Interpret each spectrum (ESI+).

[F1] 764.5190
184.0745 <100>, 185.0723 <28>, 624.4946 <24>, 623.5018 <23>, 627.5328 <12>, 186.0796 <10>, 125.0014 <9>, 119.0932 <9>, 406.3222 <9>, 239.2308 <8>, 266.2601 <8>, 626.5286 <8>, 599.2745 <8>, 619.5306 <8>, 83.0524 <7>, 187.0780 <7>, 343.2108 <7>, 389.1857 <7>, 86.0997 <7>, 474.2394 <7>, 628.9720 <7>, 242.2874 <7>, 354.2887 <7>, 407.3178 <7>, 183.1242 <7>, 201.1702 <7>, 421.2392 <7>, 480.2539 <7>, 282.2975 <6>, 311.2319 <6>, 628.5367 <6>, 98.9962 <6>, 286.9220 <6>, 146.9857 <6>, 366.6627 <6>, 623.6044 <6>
Tentative composition C43H75NO8P+. Estimated probability 0.75. RT 550 s.
Fragment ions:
627.5328 C41H71O4+
619.5306 C39H71O5+
480.2539 C25H39NO6P+
407.3178 C25H43O4+
389.1857 C22H30O4P+

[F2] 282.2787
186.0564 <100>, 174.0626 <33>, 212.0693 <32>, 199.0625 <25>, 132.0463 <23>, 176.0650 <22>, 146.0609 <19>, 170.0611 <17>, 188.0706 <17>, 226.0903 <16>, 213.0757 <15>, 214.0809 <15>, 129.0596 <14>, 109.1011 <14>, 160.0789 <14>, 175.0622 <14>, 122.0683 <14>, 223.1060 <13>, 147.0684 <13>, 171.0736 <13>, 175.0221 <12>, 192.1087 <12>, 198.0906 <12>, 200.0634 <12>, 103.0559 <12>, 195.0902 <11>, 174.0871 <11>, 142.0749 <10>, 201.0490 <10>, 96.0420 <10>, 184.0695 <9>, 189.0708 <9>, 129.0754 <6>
Tentative composition C18H36NO+. Some main peaks are unassigned, so the spectrum may be mixed. RT 629 s.

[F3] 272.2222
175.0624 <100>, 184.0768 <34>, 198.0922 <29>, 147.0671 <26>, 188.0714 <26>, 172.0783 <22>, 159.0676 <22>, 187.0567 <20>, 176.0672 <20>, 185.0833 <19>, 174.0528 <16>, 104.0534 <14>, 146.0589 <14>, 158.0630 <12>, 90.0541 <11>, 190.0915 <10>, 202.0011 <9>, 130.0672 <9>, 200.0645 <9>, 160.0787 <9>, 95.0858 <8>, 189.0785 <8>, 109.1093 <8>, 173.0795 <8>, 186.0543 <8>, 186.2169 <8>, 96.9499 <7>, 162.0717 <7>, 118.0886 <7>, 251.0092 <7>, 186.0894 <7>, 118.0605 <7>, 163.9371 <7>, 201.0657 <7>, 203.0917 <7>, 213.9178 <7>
By mass alone: 95.0858 C7H11+, 90.0541 C3H8NO2+. RT 405 s.

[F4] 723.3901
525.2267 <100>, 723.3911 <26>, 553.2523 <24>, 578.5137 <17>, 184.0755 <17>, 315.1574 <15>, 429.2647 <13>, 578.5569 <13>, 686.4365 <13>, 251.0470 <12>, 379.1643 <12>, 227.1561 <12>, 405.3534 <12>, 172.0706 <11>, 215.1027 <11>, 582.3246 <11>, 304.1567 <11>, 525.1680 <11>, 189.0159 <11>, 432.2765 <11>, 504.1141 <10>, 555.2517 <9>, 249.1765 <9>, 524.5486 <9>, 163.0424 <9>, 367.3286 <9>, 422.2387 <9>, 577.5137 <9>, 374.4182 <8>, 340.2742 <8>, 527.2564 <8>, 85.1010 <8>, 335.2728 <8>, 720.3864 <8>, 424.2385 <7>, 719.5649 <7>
By mass alone: 172.0706 C6H10N3O3+, 85.1010 C6H13+. RT 457 s.

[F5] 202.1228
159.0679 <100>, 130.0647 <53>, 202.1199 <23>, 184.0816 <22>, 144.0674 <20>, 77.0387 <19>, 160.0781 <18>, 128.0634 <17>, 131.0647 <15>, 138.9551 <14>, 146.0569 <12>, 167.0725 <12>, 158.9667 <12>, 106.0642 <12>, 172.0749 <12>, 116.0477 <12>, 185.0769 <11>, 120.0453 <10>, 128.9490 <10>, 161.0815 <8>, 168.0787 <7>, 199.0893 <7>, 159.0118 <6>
Tentatively 2-butyl-1H-quinolin-4-one, CCCCc1cc(=O)c2ccccc2[nH]1 (C13H15NO, [M+H]+). Estimated probability 0.51. RT 239 s.
Chance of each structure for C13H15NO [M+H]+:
2-butyl-1H-quinolin-4-one, CCCCc1cc(=O)c2ccccc2[nH]1 (0.51)
none of these (0.49)
Fragment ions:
172.0749 C11H10NO+ (C2H6 lost)
130.0647 C9H8N+ (C4H8O lost)
120.0453 C7H6NO+ (C6H10 lost)
106.0642 C7H8N+ (C6H8O lost)
77.0387 C6H5+

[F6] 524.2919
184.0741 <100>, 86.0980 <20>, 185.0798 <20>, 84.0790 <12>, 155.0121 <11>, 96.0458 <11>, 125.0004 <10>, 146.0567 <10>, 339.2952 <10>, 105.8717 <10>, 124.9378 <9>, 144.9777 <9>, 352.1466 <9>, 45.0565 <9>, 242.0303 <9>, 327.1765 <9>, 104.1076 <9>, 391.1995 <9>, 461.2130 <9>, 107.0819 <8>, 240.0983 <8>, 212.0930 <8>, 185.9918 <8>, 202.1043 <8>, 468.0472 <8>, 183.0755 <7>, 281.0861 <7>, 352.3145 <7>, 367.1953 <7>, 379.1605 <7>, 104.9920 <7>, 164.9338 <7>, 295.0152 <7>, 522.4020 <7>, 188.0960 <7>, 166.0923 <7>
By mass alone: 104.1076 C5H14NO+, 96.0458 C5H6NO+. RT 407 s.

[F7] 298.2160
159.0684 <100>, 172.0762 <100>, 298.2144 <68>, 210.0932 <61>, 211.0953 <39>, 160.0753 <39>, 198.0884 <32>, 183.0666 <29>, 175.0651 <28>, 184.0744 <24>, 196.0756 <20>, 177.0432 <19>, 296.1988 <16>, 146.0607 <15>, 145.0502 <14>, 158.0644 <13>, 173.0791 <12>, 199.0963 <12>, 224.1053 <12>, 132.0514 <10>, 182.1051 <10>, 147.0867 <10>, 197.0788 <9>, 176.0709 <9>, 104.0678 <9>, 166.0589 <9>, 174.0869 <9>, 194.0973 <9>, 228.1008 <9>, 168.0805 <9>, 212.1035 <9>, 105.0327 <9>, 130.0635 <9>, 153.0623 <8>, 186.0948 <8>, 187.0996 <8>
Composition C20H28NO+; not identified further. A better scan would help confirm this. RT 409 s.

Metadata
Source given for the study: Homo sapiens
Mass spectrometer: maXis
Preparation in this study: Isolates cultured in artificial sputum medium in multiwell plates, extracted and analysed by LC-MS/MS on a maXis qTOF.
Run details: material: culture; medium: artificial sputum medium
Project: CF Strains ASM Media
Repository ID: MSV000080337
